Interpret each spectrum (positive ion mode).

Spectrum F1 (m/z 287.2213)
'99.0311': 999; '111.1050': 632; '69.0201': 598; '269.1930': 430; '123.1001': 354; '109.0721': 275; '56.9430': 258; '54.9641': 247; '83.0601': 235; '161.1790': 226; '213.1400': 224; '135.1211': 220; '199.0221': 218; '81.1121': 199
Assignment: Tentative composition C16H31O4+. This scan alone may not settle the call. Some main peaks are unassigned, so the spectrum may be mixed. RT = 2003 s

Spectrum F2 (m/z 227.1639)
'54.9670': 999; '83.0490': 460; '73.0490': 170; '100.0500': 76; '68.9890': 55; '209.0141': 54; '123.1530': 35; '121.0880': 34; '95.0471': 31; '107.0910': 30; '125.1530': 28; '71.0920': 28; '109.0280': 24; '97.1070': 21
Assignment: No formula scored well. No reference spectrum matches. RT = 2003 s

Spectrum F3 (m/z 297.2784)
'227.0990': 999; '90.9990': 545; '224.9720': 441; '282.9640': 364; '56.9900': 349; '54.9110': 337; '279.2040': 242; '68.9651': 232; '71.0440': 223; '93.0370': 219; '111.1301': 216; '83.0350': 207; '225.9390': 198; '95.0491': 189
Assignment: No formula scored well. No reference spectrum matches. RT = 2004 s

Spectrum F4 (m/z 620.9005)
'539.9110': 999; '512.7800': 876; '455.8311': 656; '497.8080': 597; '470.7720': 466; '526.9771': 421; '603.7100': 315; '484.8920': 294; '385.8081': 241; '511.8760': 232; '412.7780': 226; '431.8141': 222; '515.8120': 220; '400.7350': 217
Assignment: Reads as inorganic or metal-containing ion. RT = 2004 s

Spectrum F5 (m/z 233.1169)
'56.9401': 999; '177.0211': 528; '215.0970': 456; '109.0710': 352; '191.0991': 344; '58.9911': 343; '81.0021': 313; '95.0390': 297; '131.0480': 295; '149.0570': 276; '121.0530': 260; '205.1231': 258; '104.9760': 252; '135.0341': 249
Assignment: No formula scored well. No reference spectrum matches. RT = 2004 s

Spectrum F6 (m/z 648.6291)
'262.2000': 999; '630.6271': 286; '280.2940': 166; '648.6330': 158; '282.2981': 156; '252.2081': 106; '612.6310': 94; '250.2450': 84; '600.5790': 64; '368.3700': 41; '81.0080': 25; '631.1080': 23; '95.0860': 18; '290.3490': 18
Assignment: Tentative composition C42H82NO3+. This scan alone may not settle the call. Some main peaks are unassigned, so the spectrum may be mixed. RT = 2004 s

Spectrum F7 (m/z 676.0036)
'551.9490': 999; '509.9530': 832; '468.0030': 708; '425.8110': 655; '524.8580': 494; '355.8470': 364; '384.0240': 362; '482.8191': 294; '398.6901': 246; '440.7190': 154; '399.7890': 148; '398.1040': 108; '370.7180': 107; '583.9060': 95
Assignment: Reads as inorganic or metal-containing ion. RT = 2004 s

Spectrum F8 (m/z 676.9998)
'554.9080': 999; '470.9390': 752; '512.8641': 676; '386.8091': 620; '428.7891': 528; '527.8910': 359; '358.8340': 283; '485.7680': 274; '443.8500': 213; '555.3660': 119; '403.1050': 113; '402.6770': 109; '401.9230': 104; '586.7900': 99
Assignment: Reads as inorganic or metal-containing ion. RT = 2004 s

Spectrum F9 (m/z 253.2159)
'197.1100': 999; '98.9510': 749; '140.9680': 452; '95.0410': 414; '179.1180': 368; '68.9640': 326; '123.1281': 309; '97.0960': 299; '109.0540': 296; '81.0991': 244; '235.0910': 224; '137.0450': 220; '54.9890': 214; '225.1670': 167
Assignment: No formula scored well. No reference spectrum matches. RT = 2005 s

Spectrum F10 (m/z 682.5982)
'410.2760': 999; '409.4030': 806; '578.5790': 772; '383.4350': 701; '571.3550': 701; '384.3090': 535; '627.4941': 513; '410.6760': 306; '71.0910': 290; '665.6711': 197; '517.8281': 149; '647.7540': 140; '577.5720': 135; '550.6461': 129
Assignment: Composition C41H80NO6+; not identified further. This scan alone may not settle the call. Some main peaks are unassigned, so the spectrum may be mixed. RT = 2005 s

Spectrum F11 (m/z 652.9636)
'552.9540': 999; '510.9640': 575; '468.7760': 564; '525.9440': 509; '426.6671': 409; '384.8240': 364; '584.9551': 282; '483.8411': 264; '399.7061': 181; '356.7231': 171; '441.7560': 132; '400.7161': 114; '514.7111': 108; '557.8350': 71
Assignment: Reads as inorganic or metal-containing ion. RT = 2005 s

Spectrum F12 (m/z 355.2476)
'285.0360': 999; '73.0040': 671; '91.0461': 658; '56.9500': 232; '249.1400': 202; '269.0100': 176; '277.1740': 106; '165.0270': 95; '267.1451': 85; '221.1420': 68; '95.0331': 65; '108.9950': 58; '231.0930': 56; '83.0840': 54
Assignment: Reads as siloxane background ion. This scan alone may not settle the call. RT = 2005 s

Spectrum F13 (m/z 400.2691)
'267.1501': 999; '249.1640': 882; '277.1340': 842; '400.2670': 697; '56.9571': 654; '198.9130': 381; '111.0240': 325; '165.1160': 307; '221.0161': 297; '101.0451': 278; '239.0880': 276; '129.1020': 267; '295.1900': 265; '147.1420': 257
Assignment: Tentative composition C21H38NO6+. This scan alone may not settle the call. Some main peaks are unassigned, so the spectrum may be mixed. RT = 2006 s

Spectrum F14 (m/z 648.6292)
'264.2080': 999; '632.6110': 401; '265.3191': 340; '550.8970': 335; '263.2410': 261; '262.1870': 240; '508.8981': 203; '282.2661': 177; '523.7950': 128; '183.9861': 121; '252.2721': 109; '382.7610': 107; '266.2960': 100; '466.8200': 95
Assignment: Tentative composition C42H82NO3+. Some main peaks are unassigned, so the spectrum may be mixed. RT = 2006 s

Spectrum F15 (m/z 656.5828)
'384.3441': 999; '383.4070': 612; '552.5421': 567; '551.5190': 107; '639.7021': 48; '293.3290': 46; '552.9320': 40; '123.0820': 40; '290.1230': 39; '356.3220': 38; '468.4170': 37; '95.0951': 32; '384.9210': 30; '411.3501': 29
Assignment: Tentative composition C39H78NO6+. RT = 2006 s

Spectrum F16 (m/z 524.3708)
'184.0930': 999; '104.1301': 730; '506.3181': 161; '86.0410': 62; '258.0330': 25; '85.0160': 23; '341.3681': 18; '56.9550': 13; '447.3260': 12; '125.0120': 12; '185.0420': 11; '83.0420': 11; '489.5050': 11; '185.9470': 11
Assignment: Composition C26H55NO7P+; not identified further. This scan alone may not settle the call. RT = 2006 s

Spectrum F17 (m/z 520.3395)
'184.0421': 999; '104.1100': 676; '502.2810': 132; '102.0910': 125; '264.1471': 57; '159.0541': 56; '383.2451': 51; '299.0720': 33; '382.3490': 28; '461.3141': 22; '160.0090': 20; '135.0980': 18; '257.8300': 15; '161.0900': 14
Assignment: Composition C26H51NO7P+; not identified further. This scan alone may not settle the call. RT = 2007 s

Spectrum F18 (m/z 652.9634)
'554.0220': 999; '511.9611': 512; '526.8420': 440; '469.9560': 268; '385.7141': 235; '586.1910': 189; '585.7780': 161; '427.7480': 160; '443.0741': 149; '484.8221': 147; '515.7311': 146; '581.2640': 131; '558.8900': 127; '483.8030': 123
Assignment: Reads as inorganic or metal-containing ion. RT = 2007 s

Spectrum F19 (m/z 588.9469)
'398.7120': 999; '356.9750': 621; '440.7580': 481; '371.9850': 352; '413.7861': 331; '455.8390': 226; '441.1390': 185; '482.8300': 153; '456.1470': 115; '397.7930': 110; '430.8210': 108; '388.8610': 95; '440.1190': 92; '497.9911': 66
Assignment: Reads as inorganic or metal-containing ion. RT = 2007 s

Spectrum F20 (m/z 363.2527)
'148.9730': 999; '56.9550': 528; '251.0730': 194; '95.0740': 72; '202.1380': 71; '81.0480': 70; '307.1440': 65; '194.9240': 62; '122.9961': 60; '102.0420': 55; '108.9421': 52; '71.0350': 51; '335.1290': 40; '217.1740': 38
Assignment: Tentative composition C22H35O4+. This scan alone may not settle the call. Some main peaks are unassigned, so the spectrum may be mixed. RT = 2007 s

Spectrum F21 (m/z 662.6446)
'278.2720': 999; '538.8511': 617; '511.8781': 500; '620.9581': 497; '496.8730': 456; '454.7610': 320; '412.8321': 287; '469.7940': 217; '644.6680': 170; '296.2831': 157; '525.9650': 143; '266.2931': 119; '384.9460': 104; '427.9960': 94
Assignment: Reads as inorganic or metal-containing ion. RT = 2007 s

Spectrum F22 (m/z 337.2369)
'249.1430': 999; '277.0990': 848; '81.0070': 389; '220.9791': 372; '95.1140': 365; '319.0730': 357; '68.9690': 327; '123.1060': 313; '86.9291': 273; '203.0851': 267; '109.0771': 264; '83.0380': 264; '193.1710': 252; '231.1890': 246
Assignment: Tentative composition C20H33O4+. This scan alone may not settle the call. Some main peaks are unassigned, so the spectrum may be mixed. RT = 2007 s

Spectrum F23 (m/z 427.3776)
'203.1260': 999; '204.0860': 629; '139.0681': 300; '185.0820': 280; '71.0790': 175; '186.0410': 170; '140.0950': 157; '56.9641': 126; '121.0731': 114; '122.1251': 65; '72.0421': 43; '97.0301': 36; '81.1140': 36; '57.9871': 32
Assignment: Composition C26H51O4+; not identified further. This scan alone may not settle the call. Some main peaks are unassigned, so the spectrum may be mixed. RT = 2008 s

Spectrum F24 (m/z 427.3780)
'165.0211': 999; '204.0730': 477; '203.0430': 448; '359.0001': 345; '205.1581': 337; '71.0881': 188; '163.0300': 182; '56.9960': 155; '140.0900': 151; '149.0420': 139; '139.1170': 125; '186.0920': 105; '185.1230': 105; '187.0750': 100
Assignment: Composition C26H51O4+; not identified further. This scan alone may not settle the call. Some main peaks are unassigned, so the spectrum may be mixed. RT = 2009 s

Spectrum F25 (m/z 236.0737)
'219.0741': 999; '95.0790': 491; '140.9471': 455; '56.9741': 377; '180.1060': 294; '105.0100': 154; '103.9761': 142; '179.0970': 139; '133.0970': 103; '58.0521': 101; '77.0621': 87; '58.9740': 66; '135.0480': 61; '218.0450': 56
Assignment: No formula scored well. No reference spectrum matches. RT = 2009 s

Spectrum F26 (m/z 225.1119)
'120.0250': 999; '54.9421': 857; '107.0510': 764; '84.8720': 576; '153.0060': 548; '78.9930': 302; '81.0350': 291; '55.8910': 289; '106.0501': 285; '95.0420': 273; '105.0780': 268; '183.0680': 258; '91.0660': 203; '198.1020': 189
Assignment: Composition C12H17O4+; not identified further. This scan alone may not settle the call. Some main peaks are unassigned, so the spectrum may be mixed. RT = 2009 s

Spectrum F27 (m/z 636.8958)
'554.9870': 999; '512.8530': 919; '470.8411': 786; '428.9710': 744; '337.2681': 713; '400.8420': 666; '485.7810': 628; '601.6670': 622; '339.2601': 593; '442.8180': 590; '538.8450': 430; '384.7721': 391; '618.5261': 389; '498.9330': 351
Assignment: Reads as inorganic or metal-containing ion. RT = 2009 s

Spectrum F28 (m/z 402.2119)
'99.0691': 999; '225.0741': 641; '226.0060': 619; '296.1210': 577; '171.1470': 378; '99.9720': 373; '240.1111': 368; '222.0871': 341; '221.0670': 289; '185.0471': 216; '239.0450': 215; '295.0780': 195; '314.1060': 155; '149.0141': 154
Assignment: Reads as siloxane background ion. This scan alone may not settle the call. RT = 2009 s

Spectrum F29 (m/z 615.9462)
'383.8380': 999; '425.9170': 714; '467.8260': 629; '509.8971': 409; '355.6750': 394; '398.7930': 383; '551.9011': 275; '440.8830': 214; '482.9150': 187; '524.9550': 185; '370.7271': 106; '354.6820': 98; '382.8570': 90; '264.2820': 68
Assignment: Reads as inorganic or metal-containing ion. RT = 2009 s

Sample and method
Organism: Homo sapiens
Instrument: Orbitrap Eclipse
Sample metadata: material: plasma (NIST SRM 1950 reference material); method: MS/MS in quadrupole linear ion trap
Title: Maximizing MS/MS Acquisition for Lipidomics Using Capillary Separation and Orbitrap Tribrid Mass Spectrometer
